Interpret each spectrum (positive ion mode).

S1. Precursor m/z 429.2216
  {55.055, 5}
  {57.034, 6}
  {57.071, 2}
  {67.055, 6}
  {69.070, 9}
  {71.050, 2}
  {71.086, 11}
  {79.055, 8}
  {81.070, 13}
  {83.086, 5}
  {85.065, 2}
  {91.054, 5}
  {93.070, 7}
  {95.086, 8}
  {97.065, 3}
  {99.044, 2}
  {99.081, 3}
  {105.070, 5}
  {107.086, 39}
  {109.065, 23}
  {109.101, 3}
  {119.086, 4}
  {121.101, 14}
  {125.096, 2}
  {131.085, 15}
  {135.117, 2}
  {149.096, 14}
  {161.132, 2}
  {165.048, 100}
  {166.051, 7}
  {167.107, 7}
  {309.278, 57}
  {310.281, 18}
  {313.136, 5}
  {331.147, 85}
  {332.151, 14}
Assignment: By mass alone: 149.096 C10H13O+, 131.085 C10H11+, 109.065 C7H9O+, 107.086 C8H11+, 95.086 C7H11+, 93.070 C7H9+, 81.070 C6H9+, 79.055 C6H7+. Observed at 6.1 min.

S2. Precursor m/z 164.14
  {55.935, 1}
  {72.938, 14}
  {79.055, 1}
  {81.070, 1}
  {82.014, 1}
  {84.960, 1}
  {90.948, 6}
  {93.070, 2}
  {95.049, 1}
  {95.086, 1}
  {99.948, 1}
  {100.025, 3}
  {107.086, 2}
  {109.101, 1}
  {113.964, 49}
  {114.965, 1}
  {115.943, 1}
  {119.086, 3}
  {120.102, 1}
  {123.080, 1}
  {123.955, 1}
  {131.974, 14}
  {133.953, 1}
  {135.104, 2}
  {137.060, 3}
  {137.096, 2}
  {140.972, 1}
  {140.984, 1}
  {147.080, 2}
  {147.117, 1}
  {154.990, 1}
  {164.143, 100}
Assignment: No annotation. Observed at 5.4 min.

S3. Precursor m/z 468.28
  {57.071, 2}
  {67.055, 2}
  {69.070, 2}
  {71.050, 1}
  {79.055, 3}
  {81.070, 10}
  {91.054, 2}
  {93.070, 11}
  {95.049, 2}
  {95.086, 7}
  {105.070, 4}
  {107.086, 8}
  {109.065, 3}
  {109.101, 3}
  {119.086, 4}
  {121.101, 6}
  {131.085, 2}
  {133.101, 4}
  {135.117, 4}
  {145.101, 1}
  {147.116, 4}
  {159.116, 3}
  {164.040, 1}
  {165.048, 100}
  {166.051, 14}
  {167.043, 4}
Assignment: By mass alone: 107.086 C8H11+, 95.086 C7H11+, 93.070 C7H9+, 81.070 C6H9+. Observed at 5.9 min.

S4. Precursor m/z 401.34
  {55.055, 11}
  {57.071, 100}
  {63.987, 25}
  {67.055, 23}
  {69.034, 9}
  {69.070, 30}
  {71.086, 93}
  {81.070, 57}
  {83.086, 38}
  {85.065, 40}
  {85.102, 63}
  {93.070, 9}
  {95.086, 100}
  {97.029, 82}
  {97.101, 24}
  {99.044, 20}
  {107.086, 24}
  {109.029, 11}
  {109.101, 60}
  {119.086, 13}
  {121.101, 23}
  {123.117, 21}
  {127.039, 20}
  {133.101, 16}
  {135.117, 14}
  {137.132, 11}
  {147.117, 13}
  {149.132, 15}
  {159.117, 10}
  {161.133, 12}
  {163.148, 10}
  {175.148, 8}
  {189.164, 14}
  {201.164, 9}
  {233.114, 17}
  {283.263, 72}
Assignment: By mass alone: 109.101 C8H13+, 97.029 C5H5O2+, 95.086 C7H11+, 85.102 C6H13+, 85.065 C5H9O+, 83.086 C6H11+, 81.070 C6H9+, 71.086 C5H11+. Observed at 6.3 min.

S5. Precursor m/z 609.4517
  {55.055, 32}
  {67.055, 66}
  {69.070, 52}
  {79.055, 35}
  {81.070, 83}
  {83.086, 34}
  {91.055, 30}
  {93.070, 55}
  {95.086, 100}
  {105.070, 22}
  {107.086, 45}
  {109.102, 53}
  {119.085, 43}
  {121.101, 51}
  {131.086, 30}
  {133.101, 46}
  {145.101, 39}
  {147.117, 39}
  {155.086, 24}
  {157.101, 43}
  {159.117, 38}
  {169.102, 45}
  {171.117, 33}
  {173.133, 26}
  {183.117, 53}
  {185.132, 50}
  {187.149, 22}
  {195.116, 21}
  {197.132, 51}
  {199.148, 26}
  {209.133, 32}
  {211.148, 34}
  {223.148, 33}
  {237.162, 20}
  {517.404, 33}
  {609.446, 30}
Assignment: By mass alone: 169.102 C13H13+, 157.101 C12H13+, 119.085 C9H11+, 109.102 C8H13+, 107.086 C8H11+, 95.086 C7H11+, 93.070 C7H9+, 69.070 C5H9+. Observed at 6.3 min.

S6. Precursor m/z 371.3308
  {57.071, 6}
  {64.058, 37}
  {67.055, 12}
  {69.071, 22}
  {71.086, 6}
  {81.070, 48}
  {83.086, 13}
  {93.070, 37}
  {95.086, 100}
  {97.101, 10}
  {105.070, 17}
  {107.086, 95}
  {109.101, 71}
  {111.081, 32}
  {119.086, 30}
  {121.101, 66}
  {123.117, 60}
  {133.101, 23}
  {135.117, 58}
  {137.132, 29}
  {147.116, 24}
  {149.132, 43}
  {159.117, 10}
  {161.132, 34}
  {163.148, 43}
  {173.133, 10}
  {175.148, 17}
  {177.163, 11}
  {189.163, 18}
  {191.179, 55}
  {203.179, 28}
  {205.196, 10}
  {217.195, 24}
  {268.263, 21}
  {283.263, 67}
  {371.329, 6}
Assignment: By mass alone: 161.132 C12H17+, 149.132 C11H17+, 123.117 C9H15+, 109.101 C8H13+, 107.086 C8H11+, 95.086 C7H11+, 93.070 C7H9+, 81.070 C6H9+. Observed at 6.2 min.

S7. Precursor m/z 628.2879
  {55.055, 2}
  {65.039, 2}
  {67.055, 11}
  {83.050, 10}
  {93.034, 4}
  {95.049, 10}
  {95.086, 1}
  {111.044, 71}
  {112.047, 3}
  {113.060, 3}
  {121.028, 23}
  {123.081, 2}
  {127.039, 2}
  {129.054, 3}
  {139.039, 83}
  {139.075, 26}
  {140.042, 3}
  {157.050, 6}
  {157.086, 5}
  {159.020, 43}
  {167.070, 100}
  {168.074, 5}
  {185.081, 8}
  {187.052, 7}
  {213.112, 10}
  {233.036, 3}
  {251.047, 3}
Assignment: By mass alone: 157.086 C8H13O3+, 157.050 C7H9O4+, 139.039 C7H7O3+, 111.044 C6H7O2+, 95.049 C6H7O+, 83.050 C5H7O+. Observed at 5.9 min.

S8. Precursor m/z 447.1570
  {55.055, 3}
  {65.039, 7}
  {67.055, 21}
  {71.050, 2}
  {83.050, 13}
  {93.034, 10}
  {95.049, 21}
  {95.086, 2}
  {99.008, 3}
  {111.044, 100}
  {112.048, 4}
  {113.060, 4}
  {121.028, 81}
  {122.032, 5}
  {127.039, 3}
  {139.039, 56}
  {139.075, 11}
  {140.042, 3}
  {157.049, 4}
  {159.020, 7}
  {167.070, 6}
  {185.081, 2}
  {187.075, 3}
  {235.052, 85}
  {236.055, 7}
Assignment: By mass alone: 139.039 C7H7O3+, 111.044 C6H7O2+, 95.049 C6H7O+, 93.034 C6H5O+, 83.050 C5H7O+. Observed at 5.5 min.

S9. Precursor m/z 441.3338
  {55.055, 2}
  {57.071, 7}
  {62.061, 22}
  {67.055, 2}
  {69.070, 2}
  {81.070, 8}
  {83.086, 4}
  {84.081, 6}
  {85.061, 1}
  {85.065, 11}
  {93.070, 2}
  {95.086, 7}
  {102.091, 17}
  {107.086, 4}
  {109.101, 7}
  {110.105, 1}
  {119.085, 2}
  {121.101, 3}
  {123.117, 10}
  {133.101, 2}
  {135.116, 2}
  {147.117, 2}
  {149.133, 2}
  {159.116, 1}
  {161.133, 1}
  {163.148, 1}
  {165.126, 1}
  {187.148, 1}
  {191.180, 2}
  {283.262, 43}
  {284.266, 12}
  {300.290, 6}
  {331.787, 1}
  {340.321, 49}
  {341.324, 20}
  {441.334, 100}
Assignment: By mass alone: 123.117 C9H15+, 109.101 C8H13+, 102.091 C5H12NO+, 95.086 C7H11+, 85.065 C5H9O+, 84.081 C5H10N+, 83.086 C6H11+, 81.070 C6H9+. Observed at 6.3 min.

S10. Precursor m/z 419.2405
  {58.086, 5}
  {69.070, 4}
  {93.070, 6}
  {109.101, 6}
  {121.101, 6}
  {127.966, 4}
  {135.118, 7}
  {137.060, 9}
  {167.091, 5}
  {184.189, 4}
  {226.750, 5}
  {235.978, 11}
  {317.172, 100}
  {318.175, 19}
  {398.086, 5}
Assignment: By mass alone: 109.101 C8H13+, 93.070 C7H9+. Observed at 6.1 min.

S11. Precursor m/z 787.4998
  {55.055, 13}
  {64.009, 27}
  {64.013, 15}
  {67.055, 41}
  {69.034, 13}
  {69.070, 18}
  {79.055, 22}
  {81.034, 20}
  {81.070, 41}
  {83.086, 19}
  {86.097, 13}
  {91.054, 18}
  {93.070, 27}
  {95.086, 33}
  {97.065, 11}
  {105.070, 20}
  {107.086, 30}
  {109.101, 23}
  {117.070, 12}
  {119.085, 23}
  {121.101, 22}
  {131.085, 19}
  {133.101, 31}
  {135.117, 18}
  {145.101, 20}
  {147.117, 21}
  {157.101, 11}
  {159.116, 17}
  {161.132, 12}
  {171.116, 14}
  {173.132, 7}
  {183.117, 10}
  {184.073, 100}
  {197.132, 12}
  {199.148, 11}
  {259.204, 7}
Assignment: By mass alone: 147.117 C11H15+, 145.101 C11H13+, 119.085 C9H11+, 109.101 C8H13+, 107.086 C8H11+, 95.086 C7H11+, 93.070 C7H9+, 81.070 C6H9+. Observed at 6.3 min.

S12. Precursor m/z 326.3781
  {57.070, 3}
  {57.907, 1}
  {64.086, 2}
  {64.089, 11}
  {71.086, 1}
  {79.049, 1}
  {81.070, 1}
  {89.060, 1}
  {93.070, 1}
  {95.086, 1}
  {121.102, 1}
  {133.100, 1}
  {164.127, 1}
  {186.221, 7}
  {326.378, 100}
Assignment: By mass alone: 95.086 C7H11+, 93.070 C7H9+, 89.060 C4H9O2+, 81.070 C6H9+, 71.086 C5H11+, 57.070 C4H9+. Observed at 6.3 min.

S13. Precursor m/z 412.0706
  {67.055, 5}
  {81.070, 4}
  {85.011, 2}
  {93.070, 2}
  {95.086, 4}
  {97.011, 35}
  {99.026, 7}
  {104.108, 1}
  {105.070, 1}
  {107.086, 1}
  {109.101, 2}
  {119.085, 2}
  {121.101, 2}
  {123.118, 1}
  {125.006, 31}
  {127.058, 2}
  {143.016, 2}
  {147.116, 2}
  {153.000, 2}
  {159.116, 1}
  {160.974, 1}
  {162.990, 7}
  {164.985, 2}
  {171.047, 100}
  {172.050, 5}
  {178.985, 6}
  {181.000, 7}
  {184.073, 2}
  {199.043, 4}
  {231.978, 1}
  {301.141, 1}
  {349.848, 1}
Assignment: Unassigned. Observed at 6.2 min.

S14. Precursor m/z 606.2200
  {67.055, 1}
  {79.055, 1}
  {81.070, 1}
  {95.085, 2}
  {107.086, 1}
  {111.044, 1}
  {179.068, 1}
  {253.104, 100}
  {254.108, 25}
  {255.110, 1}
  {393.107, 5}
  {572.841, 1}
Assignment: No confident match or formula. Observed at 6.0 min.

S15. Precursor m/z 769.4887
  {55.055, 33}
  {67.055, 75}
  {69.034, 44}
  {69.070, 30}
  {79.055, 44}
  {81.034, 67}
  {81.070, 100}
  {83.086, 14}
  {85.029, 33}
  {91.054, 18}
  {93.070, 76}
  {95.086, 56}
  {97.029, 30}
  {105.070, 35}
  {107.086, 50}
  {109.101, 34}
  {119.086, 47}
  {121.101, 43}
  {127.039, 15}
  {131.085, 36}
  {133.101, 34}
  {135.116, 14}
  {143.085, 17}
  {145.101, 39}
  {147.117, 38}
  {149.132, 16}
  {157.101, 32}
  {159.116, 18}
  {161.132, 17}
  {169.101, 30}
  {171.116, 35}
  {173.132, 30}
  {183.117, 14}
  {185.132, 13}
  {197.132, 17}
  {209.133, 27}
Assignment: By mass alone: 145.101 C11H13+, 119.086 C9H11+, 107.086 C8H11+, 95.086 C7H11+, 93.070 C7H9+, 81.070 C6H9+, 79.055 C6H7+, 69.034 C4H5O+. Observed at 6.3 min.

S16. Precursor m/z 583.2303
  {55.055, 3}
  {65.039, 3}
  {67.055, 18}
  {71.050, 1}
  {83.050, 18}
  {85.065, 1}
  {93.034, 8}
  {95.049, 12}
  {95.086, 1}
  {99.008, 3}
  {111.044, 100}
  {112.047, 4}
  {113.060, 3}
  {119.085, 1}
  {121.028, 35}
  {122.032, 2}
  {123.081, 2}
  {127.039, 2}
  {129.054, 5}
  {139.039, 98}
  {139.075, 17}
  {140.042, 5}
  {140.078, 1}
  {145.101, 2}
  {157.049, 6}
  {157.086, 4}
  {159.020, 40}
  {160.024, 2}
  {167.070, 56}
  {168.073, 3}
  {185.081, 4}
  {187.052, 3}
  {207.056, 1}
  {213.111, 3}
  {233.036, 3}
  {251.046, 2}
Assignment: By mass alone: 157.049 C7H9O4+, 139.039 C7H7O3+, 129.054 C6H9O3+, 111.044 C6H7O2+, 95.049 C6H7O+, 93.034 C6H5O+, 83.050 C5H7O+, 67.055 C5H7+. Observed at 5.9 min.

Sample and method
Species: Euphorbiaceae
Instrument: Q-Exactive Plus
Preparation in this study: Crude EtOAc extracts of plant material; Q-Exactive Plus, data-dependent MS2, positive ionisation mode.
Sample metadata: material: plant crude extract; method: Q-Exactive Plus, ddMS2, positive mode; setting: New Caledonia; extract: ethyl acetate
Project: New Caledonian Euphorbiaceae part1
